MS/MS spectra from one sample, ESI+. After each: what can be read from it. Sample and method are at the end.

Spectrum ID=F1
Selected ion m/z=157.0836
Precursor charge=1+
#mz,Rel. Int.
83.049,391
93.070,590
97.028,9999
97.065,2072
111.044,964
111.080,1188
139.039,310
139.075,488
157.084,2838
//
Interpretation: Fragments with one fitting formula: 111.044 C6H7O2+, 97.028 C5H5O2+. It comes off at 1.9 min.

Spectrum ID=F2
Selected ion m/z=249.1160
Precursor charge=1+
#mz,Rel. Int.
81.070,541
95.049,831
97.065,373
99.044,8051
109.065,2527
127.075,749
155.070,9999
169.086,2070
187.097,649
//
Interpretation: Candidate ion formulas, none certain: C11H21O4S+ 0.77. Top candidate: [M+H]+ of C11H20O4S. If C11H21O4S+: peaks explained: 187.097 C9H15O4+, 169.086 C9H13O3+, 155.070 C8H11O3+, 127.075 C7H11O2+, 109.065 C7H9O+, 99.044 C5H7O2+, 95.049 C6H7O+, 81.070 C6H9+. It comes off at 1.8 min.

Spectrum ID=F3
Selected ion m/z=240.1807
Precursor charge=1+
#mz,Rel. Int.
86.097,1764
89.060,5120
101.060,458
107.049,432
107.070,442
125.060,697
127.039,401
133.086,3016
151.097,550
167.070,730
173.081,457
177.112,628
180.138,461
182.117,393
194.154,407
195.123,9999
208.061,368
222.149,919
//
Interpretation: C10H26NO5+; most likely C10H22O5 as [M+NH4]+. No structure assigned. Class: Organooxygen compounds. This scan alone may not settle the call. It comes off at 1.9 min.
Assigned peaks: 195.123 C8H19O5+ loss of C2H7N | 177.112 C8H17O4+ loss of C2H9NO | 151.097 C6H15O4+ loss of C4H11NO | 107.070 C4H11O3+ | 107.049 C7H7O+ | 101.060 C5H9O2+ | 89.060 C4H9O2+
Possible structures for C10H22O5 [M+NH4]+ (probability): 3,6,9,12-Tetraoxatetradecan-1-ol, CCOCCOCCOCCOCCO, p=39% | not listed, p=61%

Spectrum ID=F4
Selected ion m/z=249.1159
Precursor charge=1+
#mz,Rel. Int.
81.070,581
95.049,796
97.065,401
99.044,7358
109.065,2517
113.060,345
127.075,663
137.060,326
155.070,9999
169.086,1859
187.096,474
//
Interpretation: Candidate ion formulas, none certain: C11H21O4S+ 0.84. Top candidate: [M+H]+ of C11H20O4S. If C11H21O4S+: fragments: 187.096 C9H15O4+, 169.086 C9H13O3+, 155.070 C8H11O3+, 127.075 C7H11O2+, 109.065 C7H9O+, 99.044 C5H7O2+, 97.065 C6H9O+, 95.049 C6H7O+, 81.070 C6H9+. It comes off at 1.7 min.

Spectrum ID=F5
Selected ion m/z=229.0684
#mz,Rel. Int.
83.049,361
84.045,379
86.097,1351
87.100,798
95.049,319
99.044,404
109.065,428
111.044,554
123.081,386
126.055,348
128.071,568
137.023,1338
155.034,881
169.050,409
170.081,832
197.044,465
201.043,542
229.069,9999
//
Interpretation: Fragments with one fitting formula: 155.034 C7H7O4+, 126.055 C6H8NO2+, 99.044 C5H7O2+, 84.045 C4H6NO+, 83.049 C5H7O+. It comes off at 1.8 min.

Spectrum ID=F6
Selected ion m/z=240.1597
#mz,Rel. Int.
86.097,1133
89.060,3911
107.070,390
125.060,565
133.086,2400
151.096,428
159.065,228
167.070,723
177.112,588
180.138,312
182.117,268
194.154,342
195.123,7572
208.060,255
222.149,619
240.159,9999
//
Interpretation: Tentative composition C13H22NO3+. This scan alone may not settle the call. It comes off at 1.8 min.

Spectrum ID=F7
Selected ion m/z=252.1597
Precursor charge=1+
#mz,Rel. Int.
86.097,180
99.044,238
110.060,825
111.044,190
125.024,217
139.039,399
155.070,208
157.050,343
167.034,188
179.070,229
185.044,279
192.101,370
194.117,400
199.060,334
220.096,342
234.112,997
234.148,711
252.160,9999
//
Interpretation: C14H22NO3+; most likely C14H21NO3 as [M+H]+. No structure assigned. It comes off at 1.9 min.
Assigned peaks: 252.160 C14H22NO3+ (precursor) | 234.148 C14H20NO2+ loss of H2O | 194.117 C11H16NO2+ loss of C3H6O | 179.070 C10H11O3+ loss of C4H11N | 155.070 C8H11O3+ loss of C6H11N | 139.039 C7H7O3+ | 125.024 C6H5O3+ | 111.044 C6H7O2+ | 110.060 C6H8NO+ | 99.044 C5H7O2+ | 86.097 C5H12N+
Possible structures for C14H21NO3 [M+H]+ (probability): 5-hydroxy-N-(4-propoxyphenyl)pentanamide, CCCOc1ccc(NC(=O)CCCCO)cc1, p=10% | 5-hydroxy-N-(4-propan-2-yloxyphenyl)pentanamide, CC(C)Oc1ccc(NC(=O)CCCCO)cc1, p=8% | 8-(4-hydroxyanilino)octanoic acid, O=C(O)CCCCCCCNc1ccc(O)cc1, p=6% | not listed, p=76%

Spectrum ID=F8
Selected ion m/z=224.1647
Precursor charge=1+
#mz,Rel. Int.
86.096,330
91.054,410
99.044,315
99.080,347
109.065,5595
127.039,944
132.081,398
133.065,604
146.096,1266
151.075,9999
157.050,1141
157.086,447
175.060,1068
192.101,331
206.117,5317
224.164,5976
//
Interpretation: Tentative composition C13H22NO2+. It comes off at 1.9 min.
Assigned peaks: 224.164 C13H22NO2+ (precursor) | 151.075 C9H11O2+ loss of C4H11N | 146.096 C10H12N+ loss of C3H10O2 | 109.065 C7H9O+ | 91.054 C7H7+
Possible structures for C13H21NO2 [M+H]+ (probability): CCCCNCCc1ccc(O)c(OC)c1, p=14% | not listed, p=86%

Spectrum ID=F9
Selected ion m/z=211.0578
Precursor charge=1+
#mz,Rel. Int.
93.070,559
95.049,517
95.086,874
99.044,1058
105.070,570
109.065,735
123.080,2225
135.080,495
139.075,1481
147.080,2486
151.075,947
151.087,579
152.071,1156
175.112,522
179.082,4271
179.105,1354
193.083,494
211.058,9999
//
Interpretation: Tentative composition C8H12NaO5+. Another ion of the same compound would help confirm this. It comes off at 1.8 min.

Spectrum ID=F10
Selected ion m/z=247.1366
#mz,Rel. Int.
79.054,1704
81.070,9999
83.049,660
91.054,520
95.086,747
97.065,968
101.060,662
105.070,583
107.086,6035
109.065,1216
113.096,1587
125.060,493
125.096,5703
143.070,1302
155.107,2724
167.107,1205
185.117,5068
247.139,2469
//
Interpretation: Candidate ion formulas, none certain: C12H23O3S+ 0.88. Top candidate: [M+H]+ of C12H22O3S. If C12H23O3S+: peaks explained: 185.117 C10H17O3+, 167.107 C10H15O2+, 155.107 C9H15O2+, 143.070 C7H11O3+, 125.096 C8H13O+, 113.096 C7H13O+, 109.065 C7H9O+, 107.086 C8H11+, 105.070 C8H9+, 101.060 C5H9O2+, 97.065 C6H9O+, 95.086 C7H11+, 91.054 C7H7+, 83.049 C5H7O+, 81.070 C6H9+, 79.054 C6H7+. It comes off at 1.8 min.

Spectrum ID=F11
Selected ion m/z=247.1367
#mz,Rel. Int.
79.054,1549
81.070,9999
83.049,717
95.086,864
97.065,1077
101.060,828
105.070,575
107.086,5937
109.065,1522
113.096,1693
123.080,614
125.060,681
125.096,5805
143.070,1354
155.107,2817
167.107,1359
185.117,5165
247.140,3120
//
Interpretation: Candidate ion formulas, none certain: C12H23O3S+ 0.79. Top candidate: [M+H]+ of C12H22O3S. If C12H23O3S+: peaks explained: 185.117 C10H17O3+, 167.107 C10H15O2+, 155.107 C9H15O2+, 143.070 C7H11O3+, 125.096 C8H13O+, 113.096 C7H13O+, 109.065 C7H9O+, 107.086 C8H11+, 105.070 C8H9+, 101.060 C5H9O2+, 97.065 C6H9O+, 95.086 C7H11+, 83.049 C5H7O+, 81.070 C6H9+, 79.054 C6H7+. It comes off at 1.7 min.

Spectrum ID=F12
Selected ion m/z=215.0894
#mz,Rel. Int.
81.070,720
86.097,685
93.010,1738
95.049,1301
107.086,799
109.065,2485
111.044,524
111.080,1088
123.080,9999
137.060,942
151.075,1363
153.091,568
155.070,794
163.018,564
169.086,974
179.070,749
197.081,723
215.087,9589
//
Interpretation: Fragments with one fitting formula: 137.060 C8H9O2+. Candidate ion formulas, none certain: C8H16NaO5+ 0.25. It comes off at 1.7 min.

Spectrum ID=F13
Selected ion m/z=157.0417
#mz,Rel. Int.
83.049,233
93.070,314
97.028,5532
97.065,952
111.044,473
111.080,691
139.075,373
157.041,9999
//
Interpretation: Fragments with one fitting formula: 97.065 C6H9O+, 93.070 C7H9+. It comes off at 1.8 min.

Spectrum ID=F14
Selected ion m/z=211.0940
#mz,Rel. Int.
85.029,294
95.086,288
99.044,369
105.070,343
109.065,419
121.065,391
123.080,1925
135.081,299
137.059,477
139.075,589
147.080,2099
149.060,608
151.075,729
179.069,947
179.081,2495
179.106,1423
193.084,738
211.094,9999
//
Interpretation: Tentative composition C9H16NaO4+. This scan alone may not settle the call. It comes off at 1.9 min.

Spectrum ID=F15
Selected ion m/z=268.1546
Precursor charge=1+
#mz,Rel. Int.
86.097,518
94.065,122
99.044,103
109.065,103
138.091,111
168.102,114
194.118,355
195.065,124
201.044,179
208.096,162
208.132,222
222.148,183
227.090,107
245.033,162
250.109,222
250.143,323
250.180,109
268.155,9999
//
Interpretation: C14H22NO4+; most likely C14H21NO4 as [M+H]+. No structure assigned. It comes off at 1.9 min.
Assigned peaks: 268.155 C14H22NO4+ (precursor) | 250.143 C14H20NO3+ loss of H2O | 222.148 C13H20NO2+ loss of CH2O2 | 208.096 C11H14NO3+ loss of C3H8O | 195.065 C10H11O4+ loss of C4H11N | 194.118 C11H16NO2+ loss of C3H6O2 | 168.102 C9H14NO2+ | 138.091 C8H12NO+ | 109.065 C7H9O+ | 99.044 C5H7O2+ | 94.065 C6H8N+ | 86.097 C5H12N+
Possible structures for C14H21NO4 [M+H]+ (probability): Aspersitin, CCC(C)C(=O)C1=C(N)C(C)(O)C(=O)C(C)=C1OC, p=13% | O=C(O)CCCCCN1C(=O)C2CCCCC2C1=O, p=3% | not listed, p=84%

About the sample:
Source given for the study: environmental samples
MS platform: Q Exactive
Preparation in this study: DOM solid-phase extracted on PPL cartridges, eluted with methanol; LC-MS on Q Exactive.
Run details: setting: water depth 150 m; material: seawater dissolved organic matter (PPL extract); extract: PPL solid-phase extraction, methanol
Title: DOM - Patagonia Fjord
